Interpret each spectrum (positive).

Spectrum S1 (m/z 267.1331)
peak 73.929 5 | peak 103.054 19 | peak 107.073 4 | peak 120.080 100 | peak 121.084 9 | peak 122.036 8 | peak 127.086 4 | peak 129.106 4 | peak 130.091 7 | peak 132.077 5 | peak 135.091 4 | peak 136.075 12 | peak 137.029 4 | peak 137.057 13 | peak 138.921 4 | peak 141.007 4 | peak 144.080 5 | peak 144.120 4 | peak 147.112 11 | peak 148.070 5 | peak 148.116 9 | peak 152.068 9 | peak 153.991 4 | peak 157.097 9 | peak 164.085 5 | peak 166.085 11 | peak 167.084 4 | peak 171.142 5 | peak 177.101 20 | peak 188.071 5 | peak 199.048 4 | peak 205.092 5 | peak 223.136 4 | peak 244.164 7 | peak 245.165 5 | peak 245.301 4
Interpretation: Tentative composition C13H19N2O4+. Estimated probability 0.55. Retention time: 60 s.
Assigned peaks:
- m/z 103.054 C8H7+ loss of C5H12N2O4
- m/z 120.080 C8H10N+ loss of C5H9NO4
- m/z 127.086 C6H11N2O+ loss of C7H8O3
- m/z 135.091 C8H11N2+ loss of C5H8O4
- m/z 136.075 C8H10NO+ loss of C5H9NO3
- m/z 144.080 C10H10N+ loss of C3H9NO4
- m/z 147.112 C6H15N2O2+ loss of C7H4O2
- m/z 157.097 C7H13N2O2+ loss of C6H6O2
- m/z 166.085 C9H12NO2+ loss of C4H7NO2
- m/z 177.101 C10H13N2O+ loss of C3H6O3
- m/z 188.071 C11H10NO2+ loss of C2H9NO2

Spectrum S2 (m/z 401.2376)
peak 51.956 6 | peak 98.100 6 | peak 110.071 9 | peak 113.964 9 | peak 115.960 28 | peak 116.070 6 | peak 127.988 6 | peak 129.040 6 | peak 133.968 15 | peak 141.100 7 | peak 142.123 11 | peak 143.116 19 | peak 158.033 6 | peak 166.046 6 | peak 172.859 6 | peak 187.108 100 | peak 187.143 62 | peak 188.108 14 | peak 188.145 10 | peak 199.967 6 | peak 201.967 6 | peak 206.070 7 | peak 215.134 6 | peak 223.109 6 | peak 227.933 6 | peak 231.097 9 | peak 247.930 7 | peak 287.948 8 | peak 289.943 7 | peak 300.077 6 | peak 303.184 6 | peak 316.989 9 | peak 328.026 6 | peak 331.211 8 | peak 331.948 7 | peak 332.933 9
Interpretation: Tentative composition C18H33N4O6+. Estimated probability 0.57. Retention time: 71 s.
Assigned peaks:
- m/z 110.071 C5H8N3+
- m/z 116.070 C5H10NO2+
- m/z 142.123 C8H16NO+
- m/z 143.116 C7H15N2O+
- m/z 187.108 C8H15N2O3+
- m/z 187.143 C9H19N2O2+
- m/z 206.070 C13H8N3+ loss of C5H25NO6
- m/z 223.109 C16H15O+ loss of C2H18N4O5
- m/z 231.097 C9H15N2O5+ loss of C9H18N2O

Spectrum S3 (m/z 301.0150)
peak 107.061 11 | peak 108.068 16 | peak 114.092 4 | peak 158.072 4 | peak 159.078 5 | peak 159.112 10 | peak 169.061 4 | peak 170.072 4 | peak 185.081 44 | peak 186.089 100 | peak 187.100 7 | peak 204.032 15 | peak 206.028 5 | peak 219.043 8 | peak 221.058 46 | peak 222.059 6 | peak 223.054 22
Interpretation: Ranked ion formulas (unconfirmed): C10H10ClN4O3S+ (64% of fragment height). Neutral losses: SO3 to 221.058. Retention time: 45 s.

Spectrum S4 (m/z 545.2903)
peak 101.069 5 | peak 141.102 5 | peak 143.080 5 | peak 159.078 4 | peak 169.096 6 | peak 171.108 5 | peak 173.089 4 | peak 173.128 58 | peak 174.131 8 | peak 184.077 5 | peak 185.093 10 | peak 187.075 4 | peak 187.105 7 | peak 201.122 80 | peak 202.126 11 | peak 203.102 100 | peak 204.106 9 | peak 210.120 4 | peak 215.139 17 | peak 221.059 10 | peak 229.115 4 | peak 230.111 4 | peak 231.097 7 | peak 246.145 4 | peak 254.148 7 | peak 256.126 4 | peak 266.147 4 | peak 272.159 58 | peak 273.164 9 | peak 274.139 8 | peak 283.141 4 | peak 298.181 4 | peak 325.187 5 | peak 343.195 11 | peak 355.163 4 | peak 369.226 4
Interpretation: Likely formula C23H40N6O9 ([M+H]+, ion C23H41N6O9+). Likely class: Polypeptides. Estimated probability 0.82. Retention time: 42 s.
Possible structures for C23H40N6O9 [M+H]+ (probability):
- CC(NC(=O)C(NC(=O)C(N)C(C)O)C(C)C)C(=O)NC(C)C(=O)N1CCCC1C(=O)NC(CO)C(=O)O 0.46
- none of these 0.54
Assigned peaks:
- m/z 141.102 C7H13N2O+
- m/z 169.096 C8H13N2O2+
- m/z 173.128 C8H17N2O2+
- m/z 187.075 C12H11O2+
- m/z 201.122 C9H17N2O3+
- m/z 215.139 C10H19N2O3+
- m/z 221.059 C15H9O2+
- m/z 254.148 C12H20N3O3+
- m/z 266.147 C13H20N3O3+
- m/z 272.159 C12H22N3O4+
- m/z 274.139 C11H20N3O5+
- m/z 355.163 C20H23N2O4+ loss of C3H18N4O5

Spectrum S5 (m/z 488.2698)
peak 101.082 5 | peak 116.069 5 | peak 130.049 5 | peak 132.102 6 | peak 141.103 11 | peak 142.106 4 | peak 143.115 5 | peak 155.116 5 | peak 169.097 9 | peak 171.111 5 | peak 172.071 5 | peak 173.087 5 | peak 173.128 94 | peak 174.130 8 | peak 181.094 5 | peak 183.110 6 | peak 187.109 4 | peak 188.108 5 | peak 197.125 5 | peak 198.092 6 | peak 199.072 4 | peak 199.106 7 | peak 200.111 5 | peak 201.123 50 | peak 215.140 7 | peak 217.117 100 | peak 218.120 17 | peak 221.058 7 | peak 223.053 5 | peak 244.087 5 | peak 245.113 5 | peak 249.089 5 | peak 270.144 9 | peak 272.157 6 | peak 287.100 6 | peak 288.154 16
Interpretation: Low-mass fragments fit 141.103 C7H13N2O+, 132.102 C6H14NO2+, 116.069 C5H10NO2+. Retention time: 43 s.

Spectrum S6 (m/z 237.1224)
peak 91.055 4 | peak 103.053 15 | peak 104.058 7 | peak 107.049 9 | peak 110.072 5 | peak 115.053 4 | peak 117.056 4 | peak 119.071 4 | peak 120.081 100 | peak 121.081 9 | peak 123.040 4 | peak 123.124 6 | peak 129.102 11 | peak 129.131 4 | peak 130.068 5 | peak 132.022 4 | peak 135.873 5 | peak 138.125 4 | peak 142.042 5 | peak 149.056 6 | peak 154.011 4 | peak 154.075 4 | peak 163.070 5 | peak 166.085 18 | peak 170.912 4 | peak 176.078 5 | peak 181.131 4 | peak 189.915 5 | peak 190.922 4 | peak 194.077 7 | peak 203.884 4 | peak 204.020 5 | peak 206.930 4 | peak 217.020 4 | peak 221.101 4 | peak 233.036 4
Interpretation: Likely formula C12H16N2O3 ([M+H]+, ion C12H17N2O3+). Estimated probability 0.87. Retention time: 61 s.
Possible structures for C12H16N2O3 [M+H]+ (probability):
- beta-Ala-Phe, NCCC(=O)NC(Cc1ccccc1)C(=O)O 0.33
- Ala-phe, CC(N)C(=O)NC(Cc1ccccc1)C(=O)O 0.08
- 2-(ethylcarbamoylamino)-3-phenylpropanoic acid, CCNC(=O)NC(Cc1ccccc1)C(=O)O 0.03
- none of these 0.56
Assigned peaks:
- m/z 103.053 C8H7+ loss of C4H10N2O3
- m/z 107.049 C7H7O+ loss of C5H10N2O2
- m/z 115.053 C9H7+ loss of C3H10N2O3
- m/z 120.081 C8H10N+ loss of C4H7NO3
- m/z 129.102 C6H13N2O+ loss of C6H4O2
- m/z 166.085 C9H12NO2+ loss of C3H5NO
- m/z 181.131 C10H17N2O+ loss of C2O2

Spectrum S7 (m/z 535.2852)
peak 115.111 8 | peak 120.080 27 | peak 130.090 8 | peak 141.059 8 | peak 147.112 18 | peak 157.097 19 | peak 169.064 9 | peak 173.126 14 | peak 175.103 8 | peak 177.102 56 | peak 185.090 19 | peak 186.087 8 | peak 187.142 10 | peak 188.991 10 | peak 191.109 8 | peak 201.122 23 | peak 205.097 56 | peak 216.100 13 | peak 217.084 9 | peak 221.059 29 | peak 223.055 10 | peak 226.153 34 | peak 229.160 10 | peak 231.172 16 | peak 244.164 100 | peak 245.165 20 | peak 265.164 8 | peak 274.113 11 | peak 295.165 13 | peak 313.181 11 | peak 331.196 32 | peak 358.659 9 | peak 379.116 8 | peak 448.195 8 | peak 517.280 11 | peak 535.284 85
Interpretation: Low-mass fragments fit 120.080 C8H10N+. Retention time: 47 s.

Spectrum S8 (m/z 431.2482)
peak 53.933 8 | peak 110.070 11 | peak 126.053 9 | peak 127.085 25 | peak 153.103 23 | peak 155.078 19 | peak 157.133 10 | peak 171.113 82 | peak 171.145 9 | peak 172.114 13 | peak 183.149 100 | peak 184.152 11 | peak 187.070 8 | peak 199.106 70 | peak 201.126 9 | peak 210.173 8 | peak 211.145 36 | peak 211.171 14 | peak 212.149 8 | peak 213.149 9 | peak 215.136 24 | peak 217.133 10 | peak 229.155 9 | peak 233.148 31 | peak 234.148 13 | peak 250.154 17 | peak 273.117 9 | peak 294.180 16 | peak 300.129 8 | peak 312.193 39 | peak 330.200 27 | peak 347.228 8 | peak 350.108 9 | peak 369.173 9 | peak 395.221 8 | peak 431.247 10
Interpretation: Low-mass fragments fit 153.103 C8H13N2O+. Retention time: 75 s.

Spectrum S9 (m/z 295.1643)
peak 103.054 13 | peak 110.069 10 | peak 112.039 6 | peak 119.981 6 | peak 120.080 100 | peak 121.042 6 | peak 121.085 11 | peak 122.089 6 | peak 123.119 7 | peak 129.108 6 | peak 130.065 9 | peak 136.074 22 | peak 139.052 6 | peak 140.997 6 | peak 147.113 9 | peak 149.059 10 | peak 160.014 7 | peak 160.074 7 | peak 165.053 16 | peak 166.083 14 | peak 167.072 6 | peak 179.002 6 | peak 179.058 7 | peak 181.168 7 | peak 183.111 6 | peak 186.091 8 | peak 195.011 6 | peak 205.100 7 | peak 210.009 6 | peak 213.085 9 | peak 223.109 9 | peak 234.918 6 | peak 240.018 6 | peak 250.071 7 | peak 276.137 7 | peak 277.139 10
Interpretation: Tentative composition C15H23N2O4+. Likely class: Carboxylic acids and derivatives. Estimated probability 0.55. Retention time: 63 s.
Assigned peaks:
- m/z 103.054 C8H7+ loss of C7H16N2O4
- m/z 112.039 C5H6NO2+ loss of C10H17NO2
- m/z 120.080 C8H10N+ loss of C7H13NO4
- m/z 130.065 C9H8N+ loss of C6H15NO4
- m/z 136.074 C8H10NO+ loss of C7H13NO3
- m/z 147.113 C6H15N2O2+ loss of C9H8O2
- m/z 149.059 C9H9O2+ loss of C6H14N2O2
- m/z 160.074 C10H10NO+ loss of C5H13NO3
- m/z 165.053 C9H9O3+ loss of C6H14N2O
- m/z 181.168 C11H21N2+ loss of C4H2O4
- m/z 183.111 C9H15N2O2+ loss of C6H8O2
- m/z 186.091 C12H12NO+ loss of C3H11NO3
- m/z 213.085 C9H13N2O4+ loss of C6H10

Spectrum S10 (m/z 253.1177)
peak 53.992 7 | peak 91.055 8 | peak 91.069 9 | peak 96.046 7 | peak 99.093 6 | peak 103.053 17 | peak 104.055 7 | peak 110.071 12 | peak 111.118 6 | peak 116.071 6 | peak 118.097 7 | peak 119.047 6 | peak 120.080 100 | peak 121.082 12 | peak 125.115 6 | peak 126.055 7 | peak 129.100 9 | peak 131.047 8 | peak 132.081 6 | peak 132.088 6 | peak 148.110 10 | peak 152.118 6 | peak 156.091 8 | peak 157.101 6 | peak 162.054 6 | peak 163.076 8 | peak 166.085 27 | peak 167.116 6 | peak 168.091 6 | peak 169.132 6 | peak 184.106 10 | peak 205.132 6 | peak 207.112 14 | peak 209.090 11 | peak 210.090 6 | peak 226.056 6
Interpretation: Likely formula C12H16N2O4 ([M+H]+, ion C12H17N2O4+). Likely class: Carboxylic acids and derivatives. Estimated probability 0.80. Retention time: 55 s.
Assigned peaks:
- m/z 103.053 C8H7+ loss of C4H10N2O4
- m/z 116.071 C5H10NO2+ loss of C7H7NO2
- m/z 120.080 C8H10N+ loss of C4H7NO4
- m/z 126.055 C6H8NO2+ loss of C6H9NO2
- m/z 131.047 C9H7O+ loss of C3H10N2O3
- m/z 148.110 C10H14N+ loss of C2H3NO4
- m/z 162.054 C9H8NO2+ loss of C3H9NO2
- m/z 163.076 C10H11O2+ loss of C2H6N2O2
- m/z 166.085 C9H12NO2+ loss of C3H5NO2
- m/z 167.116 C9H15N2O+ loss of C3H2O3
- m/z 169.132 C9H17N2O+ loss of C3O3
- m/z 207.112 C11H15N2O2+ loss of CH2O2
- m/z 209.090 C10H13N2O3+ loss of C2H4O

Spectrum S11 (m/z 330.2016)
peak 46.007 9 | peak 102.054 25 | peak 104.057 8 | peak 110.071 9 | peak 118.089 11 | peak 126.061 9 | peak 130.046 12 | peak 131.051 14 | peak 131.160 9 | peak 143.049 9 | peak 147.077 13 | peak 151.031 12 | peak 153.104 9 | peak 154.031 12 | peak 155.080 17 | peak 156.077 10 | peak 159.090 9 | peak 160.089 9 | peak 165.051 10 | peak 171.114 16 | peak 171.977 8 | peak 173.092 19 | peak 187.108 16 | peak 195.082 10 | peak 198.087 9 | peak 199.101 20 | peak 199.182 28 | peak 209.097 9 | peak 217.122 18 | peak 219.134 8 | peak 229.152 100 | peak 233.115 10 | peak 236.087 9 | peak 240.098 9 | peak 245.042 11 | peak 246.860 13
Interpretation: Tentative composition C15H28N3O5+. Estimated probability 0.55. Retention time: 72 s.
Possible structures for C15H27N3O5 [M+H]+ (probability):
- Leu-Pro-Thr, CC(C)CC(N)C(=O)N1CCCC1C(=O)NC(C(=O)O)C(C)O 0.14
- Thr-Pro-Ile, CCC(C)C(NC(=O)C1CCCN1C(=O)C(N)C(C)O)C(=O)O 0.08
- Thr-Pro-Leu, CC(C)CC(NC(=O)C1CCCN1C(=O)C(N)C(C)O)C(=O)O 0.08
- none of these 0.70
Assigned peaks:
- m/z 102.054 C4H8NO2+
- m/z 110.071 C5H8N3+
- m/z 143.049 C10H7O+ loss of C5H21N3O4
- m/z 155.080 C7H11N2O2+ loss of C8H17NO3
- m/z 159.090 C10H11N2+ loss of C5H17NO5
- m/z 173.092 C7H13N2O3+ loss of C8H15NO2
- m/z 187.108 C8H15N2O3+ loss of C7H13NO2
- m/z 198.087 C8H12N3O3+ loss of C7H16O2
- m/z 217.122 C14H17O2+ loss of CH11N3O3
- m/z 219.134 C9H19N2O4+ loss of C6H9NO
- m/z 229.152 C11H21N2O3+ loss of C4H7NO2
- m/z 233.115 C14H17O3+ loss of CH11N3O2

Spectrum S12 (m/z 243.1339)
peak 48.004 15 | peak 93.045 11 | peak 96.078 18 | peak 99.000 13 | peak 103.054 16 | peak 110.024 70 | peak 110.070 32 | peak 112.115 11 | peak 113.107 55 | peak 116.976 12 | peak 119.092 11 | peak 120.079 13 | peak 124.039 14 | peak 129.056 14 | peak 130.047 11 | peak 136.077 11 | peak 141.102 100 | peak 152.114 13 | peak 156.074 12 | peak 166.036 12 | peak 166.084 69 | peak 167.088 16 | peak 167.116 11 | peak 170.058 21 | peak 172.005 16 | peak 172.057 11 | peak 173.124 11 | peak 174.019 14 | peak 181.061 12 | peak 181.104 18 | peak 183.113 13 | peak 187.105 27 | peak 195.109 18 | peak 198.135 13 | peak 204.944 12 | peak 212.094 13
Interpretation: Tentative composition C11H19N2O4+. This scan alone may not settle the call. Retention time: 37 s.

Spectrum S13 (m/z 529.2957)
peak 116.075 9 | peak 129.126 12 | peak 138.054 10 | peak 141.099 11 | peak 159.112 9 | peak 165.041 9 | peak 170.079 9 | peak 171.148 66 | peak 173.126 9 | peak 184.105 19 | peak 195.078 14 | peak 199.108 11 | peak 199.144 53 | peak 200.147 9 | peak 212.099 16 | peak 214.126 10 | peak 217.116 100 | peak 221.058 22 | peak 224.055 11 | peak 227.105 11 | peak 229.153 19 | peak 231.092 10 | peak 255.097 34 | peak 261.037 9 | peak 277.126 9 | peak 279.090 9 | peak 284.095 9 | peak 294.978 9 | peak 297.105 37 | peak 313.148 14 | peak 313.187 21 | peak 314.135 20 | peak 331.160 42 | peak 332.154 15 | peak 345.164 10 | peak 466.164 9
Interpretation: Likely formula C23H40N6O8 ([M+H]+, ion C23H41N6O8+). Likely class: Polypeptides. This scan alone may not settle the call. Estimated probability 0.83. Retention time: 49 s.
Possible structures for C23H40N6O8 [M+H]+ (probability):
- CC(C)C(N)C(=O)NC(C(=O)NC(CC(N)=O)C(=O)N1CCCC1C(=O)NC(C(=O)O)C(C)O)C(C)C (in silico) 0.11
- none of these 0.89
Assigned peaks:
- m/z 129.126 C8H17O+
- m/z 138.054 C7H8NO2+
- m/z 159.112 C7H15N2O2+
- m/z 171.148 C9H19N2O+
- m/z 184.105 C6H12N6O+•
- m/z 195.078 C12H9N3+•
- m/z 199.108 C9H15N2O3+
- m/z 199.144 C10H19N2O2+
- m/z 217.116 C9H17N2O4+
- m/z 221.058 C15H9O2+
- m/z 227.105 C15H15O2+
- m/z 229.153 C11H21N2O3+
- m/z 313.148 C13H21N4O5+
- m/z 331.160 C13H23N4O6+ loss of C10H18N2O2
- m/z 332.154 C12H22N5O6+ loss of C11H19NO2
- m/z 345.164 C15H25N2O7+ loss of C8H16N4O

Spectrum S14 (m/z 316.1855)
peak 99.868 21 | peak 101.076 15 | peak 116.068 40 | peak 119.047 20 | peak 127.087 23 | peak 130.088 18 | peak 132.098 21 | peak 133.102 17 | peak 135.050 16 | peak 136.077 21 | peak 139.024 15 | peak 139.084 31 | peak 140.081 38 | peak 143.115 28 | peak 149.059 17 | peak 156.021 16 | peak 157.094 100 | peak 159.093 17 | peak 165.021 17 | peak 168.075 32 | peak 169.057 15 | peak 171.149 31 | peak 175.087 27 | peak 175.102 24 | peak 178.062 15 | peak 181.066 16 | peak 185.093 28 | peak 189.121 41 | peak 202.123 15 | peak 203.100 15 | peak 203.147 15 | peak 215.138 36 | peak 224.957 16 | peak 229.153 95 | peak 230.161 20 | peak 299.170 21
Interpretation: Tentative composition C14H26N3O5+. This spectrum alone may not be enough to confirm it. Retention time: 65 s.

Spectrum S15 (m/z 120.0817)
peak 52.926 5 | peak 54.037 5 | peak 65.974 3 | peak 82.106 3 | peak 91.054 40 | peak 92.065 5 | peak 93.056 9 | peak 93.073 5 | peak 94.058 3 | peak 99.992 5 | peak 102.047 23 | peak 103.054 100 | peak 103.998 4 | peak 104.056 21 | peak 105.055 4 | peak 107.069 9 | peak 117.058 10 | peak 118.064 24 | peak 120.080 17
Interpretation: Neutral losses: NH3 to 103.054. Low-mass fragments fit 103.054 C8H7+, 91.054 C7H7+. Retention time: 32 s.

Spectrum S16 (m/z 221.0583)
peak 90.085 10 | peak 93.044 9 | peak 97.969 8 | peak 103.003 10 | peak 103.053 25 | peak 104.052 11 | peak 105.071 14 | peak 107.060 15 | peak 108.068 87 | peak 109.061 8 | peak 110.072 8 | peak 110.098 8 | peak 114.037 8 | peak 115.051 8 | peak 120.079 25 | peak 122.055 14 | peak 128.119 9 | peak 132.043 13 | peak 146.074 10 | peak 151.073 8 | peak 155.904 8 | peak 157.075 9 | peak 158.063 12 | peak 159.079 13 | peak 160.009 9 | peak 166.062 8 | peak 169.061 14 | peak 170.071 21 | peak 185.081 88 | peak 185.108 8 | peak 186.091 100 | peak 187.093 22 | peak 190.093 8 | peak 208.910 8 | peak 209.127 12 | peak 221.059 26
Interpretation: Likely formula C10H9ClN4 ([M+H]+, ion C10H10ClN4+). Retention time: 39 s.

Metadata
Species: Homo sapiens
Instrument: maXis
Preparation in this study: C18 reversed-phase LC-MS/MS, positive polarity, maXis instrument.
Method: C18 LC-MS/MS, positive mode, maXis
Clinical group: inflammatory bowel disease
Material: stool
Title: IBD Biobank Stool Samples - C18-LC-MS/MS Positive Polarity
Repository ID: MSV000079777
